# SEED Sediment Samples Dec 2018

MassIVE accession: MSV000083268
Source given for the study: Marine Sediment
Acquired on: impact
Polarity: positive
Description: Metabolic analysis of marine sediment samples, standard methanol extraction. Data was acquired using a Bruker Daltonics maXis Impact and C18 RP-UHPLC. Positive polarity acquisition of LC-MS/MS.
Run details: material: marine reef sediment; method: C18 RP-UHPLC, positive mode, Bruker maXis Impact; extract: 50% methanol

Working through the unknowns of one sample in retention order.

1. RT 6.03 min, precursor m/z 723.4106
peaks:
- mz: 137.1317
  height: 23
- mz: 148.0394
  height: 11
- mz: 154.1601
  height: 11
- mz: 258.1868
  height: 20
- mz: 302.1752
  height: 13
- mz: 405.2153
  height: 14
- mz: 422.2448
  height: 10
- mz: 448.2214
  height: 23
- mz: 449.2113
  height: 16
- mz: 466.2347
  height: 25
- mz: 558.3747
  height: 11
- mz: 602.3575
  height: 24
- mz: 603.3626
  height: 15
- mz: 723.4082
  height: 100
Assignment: C43H55N4O6+; most likely C43H54N4O6 as [M+H]+. No structure assigned. Estimated probability 0.77.
Fragment ions: m/z 723.4082 C43H55N4O6+ precursor; m/z 602.3575 C36H48N3O5+ (loss of C7H7NO); m/z 449.2113 C31H29O3+; m/z 448.2214 C26H30N3O4+; m/z 405.2153 C25H29N2O3+; m/z 302.1752 C18H24NO3+; m/z 148.0394 C8H6NO2+; m/z 137.1317 C10H17+

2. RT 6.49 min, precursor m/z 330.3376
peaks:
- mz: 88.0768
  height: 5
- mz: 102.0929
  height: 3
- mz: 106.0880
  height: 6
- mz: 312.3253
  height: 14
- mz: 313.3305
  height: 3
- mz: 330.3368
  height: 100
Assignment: The ion is C20H44NO2+. This scan alone may not settle the call.

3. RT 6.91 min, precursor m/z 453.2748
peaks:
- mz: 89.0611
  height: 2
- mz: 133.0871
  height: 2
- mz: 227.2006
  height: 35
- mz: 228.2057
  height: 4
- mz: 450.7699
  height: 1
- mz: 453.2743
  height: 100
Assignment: [M+H]+ of C27H36N2O4; best candidate, uncertain: Repaglinide, CCOc1cc(CC(=O)NC(CC(C)C)c2ccccc2N2CCCCC2)ccc1C(=O)O. This scan alone may not settle the call. Estimated probability 0.56.
Chance of each structure for C27H36N2O4 [M+H]+: Repaglinide, CCOc1cc(CC(=O)NC(CC(C)C)c2ccccc2N2CCCCC2)ccc1C(=O)O (0.56); none of these (0.44)
Fragment ions: m/z 453.2743 C27H37N2O4+ precursor; m/z 227.2006 C14H27O2+

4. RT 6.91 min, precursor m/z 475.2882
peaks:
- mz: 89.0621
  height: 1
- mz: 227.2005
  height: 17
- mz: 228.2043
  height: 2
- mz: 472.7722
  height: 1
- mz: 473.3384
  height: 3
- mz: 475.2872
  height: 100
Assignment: Candidate ion formulas, none certain: C28H43O4S+, score 0.11.

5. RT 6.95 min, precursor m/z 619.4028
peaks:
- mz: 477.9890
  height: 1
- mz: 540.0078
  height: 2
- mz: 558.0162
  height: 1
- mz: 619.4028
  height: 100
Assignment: Tentative composition C30H60NaO11+. This scan alone may not settle the call.

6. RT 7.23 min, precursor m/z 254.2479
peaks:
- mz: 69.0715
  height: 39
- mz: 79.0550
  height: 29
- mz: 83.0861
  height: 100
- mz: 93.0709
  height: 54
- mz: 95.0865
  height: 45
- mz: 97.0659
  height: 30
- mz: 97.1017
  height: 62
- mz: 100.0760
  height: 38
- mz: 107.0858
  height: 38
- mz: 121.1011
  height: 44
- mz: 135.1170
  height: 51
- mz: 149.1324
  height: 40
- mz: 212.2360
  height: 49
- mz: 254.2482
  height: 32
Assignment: C16H32NO+; most likely C16H31NO as [M+H]+. No structure assigned. Estimated probability 0.73.
Fragment ions: m/z 254.2482 C16H32NO+ precursor; m/z 135.1170 C10H15+ (loss of C6H17NO); m/z 121.1011 C9H13+ (loss of C7H19NO); m/z 107.0858 C8H11+ (loss of C8H21NO); m/z 100.0760 C5H10NO+ (loss of C11H22); m/z 97.1017 C7H13+ (loss of C9H19NO); m/z 83.0861 C6H11+ (loss of C10H21NO); m/z 79.0550 C6H7+ (loss of C10H25NO)

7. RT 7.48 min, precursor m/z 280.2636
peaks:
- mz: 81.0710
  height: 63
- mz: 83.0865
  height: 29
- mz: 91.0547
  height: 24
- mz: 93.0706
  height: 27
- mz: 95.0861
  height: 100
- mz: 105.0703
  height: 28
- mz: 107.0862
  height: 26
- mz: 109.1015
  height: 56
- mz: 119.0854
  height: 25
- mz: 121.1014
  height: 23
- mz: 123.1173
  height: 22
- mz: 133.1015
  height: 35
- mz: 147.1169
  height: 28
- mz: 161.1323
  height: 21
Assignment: Tentatively the lipid FA 18:2 amide (C18H33NO, [M+H]+). Estimated probability 0.56.
Fragment ions: m/z 147.1169 C11H15+ (loss of C7H19NO); m/z 133.1015 C10H13+ (loss of C8H21NO); m/z 123.1173 C9H15+ (loss of C9H19NO); m/z 121.1014 C9H13+ (loss of C9H21NO); m/z 119.0854 C9H11+ (loss of C9H23NO); m/z 109.1015 C8H13+ (loss of C10H21NO); m/z 107.0862 C8H11+ (loss of C10H23NO); m/z 105.0703 C8H9+ (loss of C10H25NO); m/z 95.0861 C7H11+ (loss of C11H23NO); m/z 93.0706 C7H9+ (loss of C11H25NO); m/z 91.0547 C7H7+ (loss of C11H27NO)

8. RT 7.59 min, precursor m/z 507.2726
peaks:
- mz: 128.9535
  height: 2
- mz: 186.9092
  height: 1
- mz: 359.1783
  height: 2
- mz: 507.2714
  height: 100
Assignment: The ion is C29H40NaO6+. Another ion of the same compound would help confirm this.

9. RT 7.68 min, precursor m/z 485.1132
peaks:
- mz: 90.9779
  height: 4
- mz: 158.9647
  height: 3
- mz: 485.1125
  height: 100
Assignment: Tentative composition C23H21F3N2NaO3S+. Another ion of the same compound would help confirm this.

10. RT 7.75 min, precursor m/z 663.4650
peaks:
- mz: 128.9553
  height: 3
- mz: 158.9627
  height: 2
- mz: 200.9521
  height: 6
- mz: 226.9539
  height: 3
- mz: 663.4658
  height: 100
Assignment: The ion is C33H68NaO11+. Another ion of the same compound would help confirm this.

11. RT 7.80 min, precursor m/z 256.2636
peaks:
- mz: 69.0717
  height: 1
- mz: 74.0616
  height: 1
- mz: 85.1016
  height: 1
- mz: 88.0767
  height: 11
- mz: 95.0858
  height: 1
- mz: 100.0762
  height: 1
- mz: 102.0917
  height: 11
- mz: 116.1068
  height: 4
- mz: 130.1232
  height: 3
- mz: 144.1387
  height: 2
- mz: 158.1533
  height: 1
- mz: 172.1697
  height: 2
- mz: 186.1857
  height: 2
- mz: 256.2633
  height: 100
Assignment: Likely Palmitamide, CCCCCCCCCCCCCCCC(N)=O or a close isomer (C16H33NO, [M+H]+). Estimated probability 0.75.
Chance of each structure for C16H33NO [M+H]+: Palmitamide, CCCCCCCCCCCCCCCC(N)=O (0.75); none of these (0.25)
Fragment ions: m/z 256.2633 C16H34NO+ precursor; m/z 186.1857 C11H24NO+ (loss of C5H10); m/z 172.1697 C10H22NO+ (loss of C6H12); m/z 158.1533 C9H20NO+ (loss of C7H14); m/z 144.1387 C8H18NO+ (loss of C8H16); m/z 130.1232 C7H16NO+ (loss of C9H18); m/z 116.1068 C6H14NO+ (loss of C10H20); m/z 102.0917 C5H12NO+ (loss of C11H22); m/z 100.0762 C5H10NO+ (loss of C11H24); m/z 95.0858 C7H11+ (loss of C9H23NO); m/z 85.1016 C6H13+ (loss of C10H21NO)

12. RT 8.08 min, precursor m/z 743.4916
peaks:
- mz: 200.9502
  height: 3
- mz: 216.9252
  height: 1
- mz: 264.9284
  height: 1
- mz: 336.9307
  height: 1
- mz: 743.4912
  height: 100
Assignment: The ion is C38H72NaO12+. Another ion of the same compound would help confirm this.

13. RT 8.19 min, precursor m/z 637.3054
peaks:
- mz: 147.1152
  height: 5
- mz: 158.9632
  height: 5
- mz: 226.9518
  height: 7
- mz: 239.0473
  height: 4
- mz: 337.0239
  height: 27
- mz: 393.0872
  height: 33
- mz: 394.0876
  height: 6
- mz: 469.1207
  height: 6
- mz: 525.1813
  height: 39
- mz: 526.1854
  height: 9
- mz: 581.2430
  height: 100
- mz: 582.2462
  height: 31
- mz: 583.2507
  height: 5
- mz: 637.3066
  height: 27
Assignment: Tentative composition C33H51O8P2+. Estimated probability 0.58.
Chance of each structure for C33H50O8P2 [M+H]+: CC(C)(C)c1ccc(OP2(=O)OCC3(CO2)COP(=O)(Oc2ccc(C(C)(C)C)cc2C(C)(C)C)OC3)c(C(C)(C)C)c1 (0.47); none of these (0.53)
Fragment ions: m/z 637.3066 C33H51O8P2+ precursor; m/z 581.2430 C29H43O8P2+ (loss of C4H8); m/z 525.1813 C25H35O8P2+ (loss of C8H16); m/z 393.0872 C15H23O8P2+; m/z 337.0239 C11H15O8P2+; m/z 239.0473 C11H12O4P+

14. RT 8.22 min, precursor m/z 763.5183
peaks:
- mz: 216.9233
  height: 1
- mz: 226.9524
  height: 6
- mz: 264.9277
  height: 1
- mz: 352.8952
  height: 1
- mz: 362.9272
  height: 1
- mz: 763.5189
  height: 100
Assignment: Tentative composition C38H76NaO13+. This scan alone may not settle the call.

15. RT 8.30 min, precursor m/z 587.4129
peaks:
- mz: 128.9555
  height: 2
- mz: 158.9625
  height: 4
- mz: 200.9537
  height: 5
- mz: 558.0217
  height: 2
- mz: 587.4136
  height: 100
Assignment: The ion is C30H60NaO9+. Another ion of the same compound would help confirm this.

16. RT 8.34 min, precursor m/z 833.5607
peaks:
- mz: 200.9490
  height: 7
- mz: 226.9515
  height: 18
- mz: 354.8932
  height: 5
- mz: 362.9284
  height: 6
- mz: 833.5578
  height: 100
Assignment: Tentative composition C42H82NaO14+. Another ion of the same compound would help confirm this.

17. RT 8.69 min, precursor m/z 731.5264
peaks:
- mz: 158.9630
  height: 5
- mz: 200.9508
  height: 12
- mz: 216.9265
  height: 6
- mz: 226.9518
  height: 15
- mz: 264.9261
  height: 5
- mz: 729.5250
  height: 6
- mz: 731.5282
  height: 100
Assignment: Tentative composition C38H76NaO11+. This scan alone may not settle the call.

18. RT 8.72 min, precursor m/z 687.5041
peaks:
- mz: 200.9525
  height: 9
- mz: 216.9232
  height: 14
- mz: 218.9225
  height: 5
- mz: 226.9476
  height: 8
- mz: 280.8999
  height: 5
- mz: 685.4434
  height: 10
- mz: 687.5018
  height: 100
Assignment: Reads as inorganic or metal-containing ion. Estimated probability 0.80.

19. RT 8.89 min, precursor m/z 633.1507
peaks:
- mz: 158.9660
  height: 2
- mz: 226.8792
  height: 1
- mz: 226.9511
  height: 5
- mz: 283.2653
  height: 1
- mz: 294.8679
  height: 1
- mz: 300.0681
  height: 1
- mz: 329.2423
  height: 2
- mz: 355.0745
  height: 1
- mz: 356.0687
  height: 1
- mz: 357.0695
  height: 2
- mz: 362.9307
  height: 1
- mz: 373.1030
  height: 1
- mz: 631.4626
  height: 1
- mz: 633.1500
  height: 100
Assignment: Tentative composition C33H31Cl2N4O3S+. This scan alone may not settle the call. Estimated probability 0.56.
Chance of each structure for C33H30Cl2N4O3S [M+H]+: Cc1cc(C)c(C2C(C#N)=C(N)N(c3ccc(Cl)c([N+](=O)[O-])c3)C3=C2C(=O)CC(C)(C)C3)cc1CSc1ccc(Cl)cc1 (0.07); Cc1cc(CSc2ccc(Cl)cc2)c(C)c(C2C(C#N)=C(N)N(c3cc([N+](=O)[O-])ccc3Cl)C3=C2C(=O)CC(C)(C)C3)c1 (0.04); Cc1cc(C)c(C2C(C#N)=C(N)N(c3cc([N+](=O)[O-])ccc3Cl)C3=C2C(=O)CC(C)(C)C3)cc1CSc1ccc(Cl)cc1 (0.03); Cc1cc(C)c(C2C(C#N)=C(N)N(c3ccc(Cl)cc3[N+](=O)[O-])C3=C2C(=O)CC(C)(C)C3)cc1CSc1ccc(Cl)cc1 (0.03); none of these (0.83)
Fragment ions: m/z 633.1500 C33H31Cl2N4O3S+ precursor; m/z 300.0681 C16H14NO3S+

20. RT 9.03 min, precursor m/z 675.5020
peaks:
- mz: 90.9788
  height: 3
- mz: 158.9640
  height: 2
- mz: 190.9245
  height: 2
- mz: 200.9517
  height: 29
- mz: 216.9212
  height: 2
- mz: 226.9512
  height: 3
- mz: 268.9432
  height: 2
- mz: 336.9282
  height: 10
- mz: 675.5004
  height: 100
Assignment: Reads as inorganic or metal-containing ion. Estimated probability 0.80.

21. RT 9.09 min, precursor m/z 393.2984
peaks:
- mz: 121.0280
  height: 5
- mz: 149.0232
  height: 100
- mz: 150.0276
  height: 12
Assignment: C22H42NaO4+; most likely C22H42O4 as [M+Na]+. No structure assigned.

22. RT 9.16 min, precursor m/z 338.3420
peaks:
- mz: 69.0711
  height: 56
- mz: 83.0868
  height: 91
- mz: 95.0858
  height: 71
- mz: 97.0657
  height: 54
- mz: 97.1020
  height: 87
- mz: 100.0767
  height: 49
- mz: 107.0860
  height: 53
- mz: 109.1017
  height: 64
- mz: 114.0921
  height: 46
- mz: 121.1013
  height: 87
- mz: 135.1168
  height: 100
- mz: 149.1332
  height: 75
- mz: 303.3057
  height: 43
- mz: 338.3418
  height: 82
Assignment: C22H44NO+; most likely C22H43NO as [M+H]+. No structure assigned. Estimated probability 0.96.
Fragment ions: m/z 338.3418 C22H44NO+ precursor; m/z 149.1332 C11H17+ (loss of C11H27NO); m/z 135.1168 C10H15+; m/z 121.1013 C9H13+; m/z 114.0921 C6H12NO+; m/z 109.1017 C8H13+; m/z 107.0860 C8H11+; m/z 97.1020 C7H13+; m/z 95.0858 C7H11+

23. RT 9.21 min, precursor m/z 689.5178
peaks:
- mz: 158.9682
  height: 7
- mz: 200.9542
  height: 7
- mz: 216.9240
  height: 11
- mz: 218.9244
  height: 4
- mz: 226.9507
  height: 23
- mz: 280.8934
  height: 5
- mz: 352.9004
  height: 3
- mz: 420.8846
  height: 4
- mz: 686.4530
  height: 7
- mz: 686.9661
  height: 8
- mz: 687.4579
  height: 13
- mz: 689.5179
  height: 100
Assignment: Reads as inorganic or metal-containing ion. Estimated probability 0.80.

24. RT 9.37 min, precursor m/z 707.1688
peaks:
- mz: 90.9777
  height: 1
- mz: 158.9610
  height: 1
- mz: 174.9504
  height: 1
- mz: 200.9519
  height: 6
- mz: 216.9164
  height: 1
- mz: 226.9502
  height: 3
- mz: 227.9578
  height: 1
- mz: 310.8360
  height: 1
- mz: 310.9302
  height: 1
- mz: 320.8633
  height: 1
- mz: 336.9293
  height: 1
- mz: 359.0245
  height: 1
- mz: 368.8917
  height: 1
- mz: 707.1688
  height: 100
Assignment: Reads as siloxane background ion. This scan alone may not settle the call. Estimated probability 0.93.

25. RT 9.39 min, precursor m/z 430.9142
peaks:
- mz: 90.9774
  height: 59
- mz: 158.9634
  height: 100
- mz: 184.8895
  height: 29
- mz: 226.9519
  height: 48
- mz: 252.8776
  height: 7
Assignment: Reads as inorganic or metal-containing ion. Estimated probability 0.80.

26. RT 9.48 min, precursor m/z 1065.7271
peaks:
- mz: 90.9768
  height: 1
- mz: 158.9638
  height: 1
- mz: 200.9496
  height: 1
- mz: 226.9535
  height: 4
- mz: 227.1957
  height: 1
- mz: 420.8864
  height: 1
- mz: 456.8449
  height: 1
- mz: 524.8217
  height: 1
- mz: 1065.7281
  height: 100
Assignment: Tentative composition C56H105O18+. Another ion of the same compound would help confirm this.

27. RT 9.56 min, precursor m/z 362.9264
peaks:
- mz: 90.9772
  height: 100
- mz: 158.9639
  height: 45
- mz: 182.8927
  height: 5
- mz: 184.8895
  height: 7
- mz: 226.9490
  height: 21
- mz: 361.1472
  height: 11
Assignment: Reads as inorganic or metal-containing ion. Estimated probability 0.80.

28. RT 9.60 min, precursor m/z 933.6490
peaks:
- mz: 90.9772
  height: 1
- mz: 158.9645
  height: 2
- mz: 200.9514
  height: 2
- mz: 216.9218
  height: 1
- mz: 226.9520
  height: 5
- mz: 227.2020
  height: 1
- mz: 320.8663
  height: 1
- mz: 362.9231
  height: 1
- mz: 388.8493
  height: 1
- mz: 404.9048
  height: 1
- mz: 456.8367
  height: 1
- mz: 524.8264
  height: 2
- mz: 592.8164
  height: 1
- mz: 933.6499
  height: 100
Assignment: Tentative composition C48H94NaO15+. Another ion of the same compound would help confirm this.

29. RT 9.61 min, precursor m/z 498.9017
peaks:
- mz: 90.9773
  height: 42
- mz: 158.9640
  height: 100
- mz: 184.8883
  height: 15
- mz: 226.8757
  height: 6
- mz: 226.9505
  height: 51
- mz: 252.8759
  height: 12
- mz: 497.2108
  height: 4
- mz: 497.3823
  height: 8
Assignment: Likely salt cluster ion: C7H3O10F6Na6+. Estimated probability 0.96.
